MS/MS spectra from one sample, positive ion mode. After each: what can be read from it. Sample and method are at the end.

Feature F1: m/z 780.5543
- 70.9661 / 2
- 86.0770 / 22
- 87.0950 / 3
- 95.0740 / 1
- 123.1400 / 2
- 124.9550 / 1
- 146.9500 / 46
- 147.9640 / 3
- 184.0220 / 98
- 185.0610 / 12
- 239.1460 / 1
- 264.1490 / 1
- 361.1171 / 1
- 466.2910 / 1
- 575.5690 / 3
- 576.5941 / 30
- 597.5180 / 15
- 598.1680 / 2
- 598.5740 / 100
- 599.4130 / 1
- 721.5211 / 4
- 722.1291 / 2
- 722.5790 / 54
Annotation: Best ion formula, uncertain: C44H79NO8P+. Retention time: 31.5 min.

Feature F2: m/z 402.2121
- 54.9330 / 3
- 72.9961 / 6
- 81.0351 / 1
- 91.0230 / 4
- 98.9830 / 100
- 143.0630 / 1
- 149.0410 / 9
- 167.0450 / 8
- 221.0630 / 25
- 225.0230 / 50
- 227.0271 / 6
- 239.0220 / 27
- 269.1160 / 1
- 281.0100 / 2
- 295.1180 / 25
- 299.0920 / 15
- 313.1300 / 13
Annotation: Reads as siloxane background ion. This scan alone may not settle the call. Retention time: 31.5 min.

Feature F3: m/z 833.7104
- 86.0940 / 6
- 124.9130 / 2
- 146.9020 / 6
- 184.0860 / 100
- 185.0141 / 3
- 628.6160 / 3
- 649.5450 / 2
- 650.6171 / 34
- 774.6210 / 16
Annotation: Tentatively the lipid SM 42:0;O3 (C47H97N2O7P, [M+H]+). This scan alone may not settle the call. Retention time: 31.5 min.

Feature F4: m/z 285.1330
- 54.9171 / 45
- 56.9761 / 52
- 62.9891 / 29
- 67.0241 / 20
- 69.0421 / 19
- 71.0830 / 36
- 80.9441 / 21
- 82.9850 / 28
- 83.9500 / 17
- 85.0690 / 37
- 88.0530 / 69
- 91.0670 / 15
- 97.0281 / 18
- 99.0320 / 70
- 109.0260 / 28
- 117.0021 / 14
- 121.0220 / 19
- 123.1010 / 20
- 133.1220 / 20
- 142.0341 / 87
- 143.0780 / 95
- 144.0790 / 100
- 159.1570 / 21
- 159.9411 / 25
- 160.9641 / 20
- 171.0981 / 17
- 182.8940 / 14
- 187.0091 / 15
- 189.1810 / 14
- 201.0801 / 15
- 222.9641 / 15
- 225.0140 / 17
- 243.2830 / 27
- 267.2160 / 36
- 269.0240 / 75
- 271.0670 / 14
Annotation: No annotation. Retention time: 31.5 min.

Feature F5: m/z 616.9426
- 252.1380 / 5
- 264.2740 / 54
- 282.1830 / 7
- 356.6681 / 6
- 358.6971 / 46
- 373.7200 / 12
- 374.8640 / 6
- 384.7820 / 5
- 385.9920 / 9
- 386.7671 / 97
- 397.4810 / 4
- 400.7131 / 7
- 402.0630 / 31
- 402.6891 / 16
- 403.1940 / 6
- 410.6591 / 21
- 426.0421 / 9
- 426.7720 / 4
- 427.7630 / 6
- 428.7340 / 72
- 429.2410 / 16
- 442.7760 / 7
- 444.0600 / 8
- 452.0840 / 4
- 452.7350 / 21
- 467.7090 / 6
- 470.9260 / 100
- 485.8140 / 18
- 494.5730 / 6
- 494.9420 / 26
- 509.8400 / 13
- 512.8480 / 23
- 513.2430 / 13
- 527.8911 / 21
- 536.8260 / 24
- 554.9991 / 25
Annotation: Reads as inorganic or metal-containing ion. Retention time: 31.5 min.

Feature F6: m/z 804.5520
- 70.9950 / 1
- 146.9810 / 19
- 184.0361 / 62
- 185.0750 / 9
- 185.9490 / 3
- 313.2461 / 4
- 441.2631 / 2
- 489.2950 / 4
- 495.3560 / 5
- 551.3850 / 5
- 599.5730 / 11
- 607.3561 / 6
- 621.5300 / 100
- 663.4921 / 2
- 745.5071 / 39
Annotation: The ion is C46H79NO8P+. This scan alone may not settle the call. Retention time: 31.5 min.

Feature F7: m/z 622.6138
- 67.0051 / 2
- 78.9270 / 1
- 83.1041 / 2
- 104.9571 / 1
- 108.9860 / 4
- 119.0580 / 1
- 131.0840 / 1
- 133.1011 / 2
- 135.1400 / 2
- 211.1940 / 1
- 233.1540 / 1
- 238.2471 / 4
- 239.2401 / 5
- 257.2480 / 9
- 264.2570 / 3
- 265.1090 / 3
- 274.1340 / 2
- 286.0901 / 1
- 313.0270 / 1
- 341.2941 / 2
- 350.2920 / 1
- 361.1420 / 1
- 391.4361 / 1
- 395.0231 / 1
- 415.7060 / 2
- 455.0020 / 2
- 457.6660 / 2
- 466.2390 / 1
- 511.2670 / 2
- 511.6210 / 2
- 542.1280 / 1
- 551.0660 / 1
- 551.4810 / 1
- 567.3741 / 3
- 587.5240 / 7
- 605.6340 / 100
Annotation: Best ion formula, uncertain: C40H80NO3+. Some main peaks are unassigned, so the spectrum may be mixed. Retention time: 31.5 min.

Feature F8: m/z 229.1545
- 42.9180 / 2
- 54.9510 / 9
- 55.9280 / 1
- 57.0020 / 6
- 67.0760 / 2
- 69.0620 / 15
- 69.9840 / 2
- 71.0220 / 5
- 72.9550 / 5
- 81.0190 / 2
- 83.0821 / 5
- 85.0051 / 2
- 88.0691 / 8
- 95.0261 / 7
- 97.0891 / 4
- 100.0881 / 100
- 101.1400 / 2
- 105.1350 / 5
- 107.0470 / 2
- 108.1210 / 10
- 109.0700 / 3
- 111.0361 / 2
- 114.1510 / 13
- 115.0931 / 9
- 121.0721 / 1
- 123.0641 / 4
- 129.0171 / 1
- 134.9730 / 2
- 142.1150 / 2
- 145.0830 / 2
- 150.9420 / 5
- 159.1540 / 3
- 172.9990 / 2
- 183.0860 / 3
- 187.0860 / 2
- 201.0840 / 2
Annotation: Best ion formula, uncertain: C11H21N2O3+. This scan alone may not settle the call. Retention time: 31.5 min.

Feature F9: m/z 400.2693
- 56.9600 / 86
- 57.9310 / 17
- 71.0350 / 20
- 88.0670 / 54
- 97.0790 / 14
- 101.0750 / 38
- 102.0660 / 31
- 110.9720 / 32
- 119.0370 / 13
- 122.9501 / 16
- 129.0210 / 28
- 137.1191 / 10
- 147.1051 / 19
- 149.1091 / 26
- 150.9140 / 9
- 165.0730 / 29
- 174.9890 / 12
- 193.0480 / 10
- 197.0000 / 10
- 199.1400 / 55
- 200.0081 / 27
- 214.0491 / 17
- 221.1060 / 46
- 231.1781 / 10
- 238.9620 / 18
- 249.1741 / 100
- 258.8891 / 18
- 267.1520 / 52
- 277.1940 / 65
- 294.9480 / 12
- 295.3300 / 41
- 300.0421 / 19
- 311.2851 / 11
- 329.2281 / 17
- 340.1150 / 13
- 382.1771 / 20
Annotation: Best ion formula, uncertain: C21H38NO6+. This scan alone may not settle the call. Some main peaks are unassigned, so the spectrum may be mixed. Retention time: 31.5 min.

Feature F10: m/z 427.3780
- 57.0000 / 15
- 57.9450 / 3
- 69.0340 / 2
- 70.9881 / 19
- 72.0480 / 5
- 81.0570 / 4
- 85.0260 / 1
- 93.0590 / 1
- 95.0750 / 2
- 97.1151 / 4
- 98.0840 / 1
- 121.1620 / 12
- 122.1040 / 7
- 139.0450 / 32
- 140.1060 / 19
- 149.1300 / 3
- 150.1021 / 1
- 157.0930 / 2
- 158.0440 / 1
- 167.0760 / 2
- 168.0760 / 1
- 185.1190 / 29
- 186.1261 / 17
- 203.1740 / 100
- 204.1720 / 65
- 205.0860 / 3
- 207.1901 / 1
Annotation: The ion is C26H51O4+. This scan alone may not settle the call. Some main peaks are unassigned, so the spectrum may be mixed. Retention time: 31.5 min.

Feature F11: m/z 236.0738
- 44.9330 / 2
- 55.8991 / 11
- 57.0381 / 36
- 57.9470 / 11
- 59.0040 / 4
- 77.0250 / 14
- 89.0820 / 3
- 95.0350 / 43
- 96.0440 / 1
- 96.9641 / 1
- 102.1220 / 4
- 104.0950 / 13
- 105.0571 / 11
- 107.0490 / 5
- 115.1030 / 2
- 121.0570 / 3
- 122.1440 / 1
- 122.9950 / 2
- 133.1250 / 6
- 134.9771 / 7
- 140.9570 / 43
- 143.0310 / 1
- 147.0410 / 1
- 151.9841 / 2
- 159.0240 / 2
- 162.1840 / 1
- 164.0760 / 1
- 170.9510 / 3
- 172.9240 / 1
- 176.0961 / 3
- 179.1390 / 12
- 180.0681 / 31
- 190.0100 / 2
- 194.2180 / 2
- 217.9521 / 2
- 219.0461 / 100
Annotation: Best ion formula, uncertain: C12H14NO2S+. Retention time: 31.5 min.

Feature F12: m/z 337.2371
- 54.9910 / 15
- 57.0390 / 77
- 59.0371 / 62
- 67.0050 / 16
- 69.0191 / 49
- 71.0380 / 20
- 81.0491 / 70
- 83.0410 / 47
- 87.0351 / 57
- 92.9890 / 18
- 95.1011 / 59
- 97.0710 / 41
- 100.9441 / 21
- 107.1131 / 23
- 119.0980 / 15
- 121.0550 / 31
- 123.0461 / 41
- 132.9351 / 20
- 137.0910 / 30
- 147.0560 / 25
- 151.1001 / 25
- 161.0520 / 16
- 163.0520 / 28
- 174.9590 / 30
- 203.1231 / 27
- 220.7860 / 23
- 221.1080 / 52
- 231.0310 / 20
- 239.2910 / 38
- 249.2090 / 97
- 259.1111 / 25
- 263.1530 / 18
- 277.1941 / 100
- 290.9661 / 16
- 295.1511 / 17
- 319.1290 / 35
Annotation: Best ion formula, uncertain: C20H33O4+. Some main peaks are unassigned, so the spectrum may be mixed. Retention time: 31.5 min.

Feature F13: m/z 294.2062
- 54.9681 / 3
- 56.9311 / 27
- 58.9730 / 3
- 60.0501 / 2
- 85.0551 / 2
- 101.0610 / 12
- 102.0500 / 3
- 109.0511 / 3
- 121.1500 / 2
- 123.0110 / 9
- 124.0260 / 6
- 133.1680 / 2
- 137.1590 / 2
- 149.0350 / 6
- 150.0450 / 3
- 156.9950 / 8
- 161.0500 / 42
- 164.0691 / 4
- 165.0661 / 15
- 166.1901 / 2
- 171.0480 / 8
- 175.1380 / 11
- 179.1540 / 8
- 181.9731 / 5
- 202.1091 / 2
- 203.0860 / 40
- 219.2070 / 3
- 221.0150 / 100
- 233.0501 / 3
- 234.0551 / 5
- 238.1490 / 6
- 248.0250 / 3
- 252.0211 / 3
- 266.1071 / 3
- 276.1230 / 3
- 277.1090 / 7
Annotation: Best ion formula, uncertain: C17H28NO3+. Some main peaks are unassigned, so the spectrum may be mixed. Retention time: 31.5 min.

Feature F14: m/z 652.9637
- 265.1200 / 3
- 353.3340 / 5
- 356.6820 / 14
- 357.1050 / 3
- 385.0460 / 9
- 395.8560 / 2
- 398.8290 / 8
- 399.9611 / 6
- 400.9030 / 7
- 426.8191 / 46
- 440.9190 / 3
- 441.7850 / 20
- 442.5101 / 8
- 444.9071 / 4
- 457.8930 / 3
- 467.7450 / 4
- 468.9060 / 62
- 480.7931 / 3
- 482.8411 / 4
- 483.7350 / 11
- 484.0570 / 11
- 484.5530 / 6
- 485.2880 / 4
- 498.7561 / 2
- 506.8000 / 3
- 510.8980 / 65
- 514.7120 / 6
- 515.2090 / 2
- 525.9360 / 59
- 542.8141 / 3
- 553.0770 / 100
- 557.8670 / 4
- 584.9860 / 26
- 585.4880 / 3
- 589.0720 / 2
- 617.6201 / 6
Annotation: Reads as inorganic or metal-containing ion. Retention time: 31.5 min.

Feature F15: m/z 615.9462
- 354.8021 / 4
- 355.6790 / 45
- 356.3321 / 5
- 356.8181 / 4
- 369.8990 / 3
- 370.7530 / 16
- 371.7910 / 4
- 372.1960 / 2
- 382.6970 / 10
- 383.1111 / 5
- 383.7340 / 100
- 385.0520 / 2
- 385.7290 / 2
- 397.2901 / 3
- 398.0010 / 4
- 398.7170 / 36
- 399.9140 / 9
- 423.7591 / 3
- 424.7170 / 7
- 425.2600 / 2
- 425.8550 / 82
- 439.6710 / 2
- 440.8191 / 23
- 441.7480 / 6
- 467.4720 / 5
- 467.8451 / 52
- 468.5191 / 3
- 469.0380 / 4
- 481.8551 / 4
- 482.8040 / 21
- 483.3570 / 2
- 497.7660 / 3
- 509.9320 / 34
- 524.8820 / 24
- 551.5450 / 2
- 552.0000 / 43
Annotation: Reads as inorganic or metal-containing ion. Retention time: 31.5 min.

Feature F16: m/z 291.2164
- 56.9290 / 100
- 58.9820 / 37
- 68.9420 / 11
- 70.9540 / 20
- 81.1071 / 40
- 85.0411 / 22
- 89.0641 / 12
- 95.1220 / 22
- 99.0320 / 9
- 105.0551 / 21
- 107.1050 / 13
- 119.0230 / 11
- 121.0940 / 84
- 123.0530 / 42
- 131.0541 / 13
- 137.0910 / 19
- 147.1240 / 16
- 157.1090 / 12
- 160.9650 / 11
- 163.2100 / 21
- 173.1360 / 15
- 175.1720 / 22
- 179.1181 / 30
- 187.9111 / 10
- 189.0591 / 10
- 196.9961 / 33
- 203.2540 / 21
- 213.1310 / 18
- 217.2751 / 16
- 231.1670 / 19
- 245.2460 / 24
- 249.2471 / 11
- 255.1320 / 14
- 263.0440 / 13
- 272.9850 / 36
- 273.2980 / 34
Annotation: Unknown. Retention time: 31.5 min.

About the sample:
Source: Homo sapiens
Acquired on: Orbitrap Eclipse
Material: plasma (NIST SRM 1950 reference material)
Method: MS/MS in quadrupole linear ion trap
Data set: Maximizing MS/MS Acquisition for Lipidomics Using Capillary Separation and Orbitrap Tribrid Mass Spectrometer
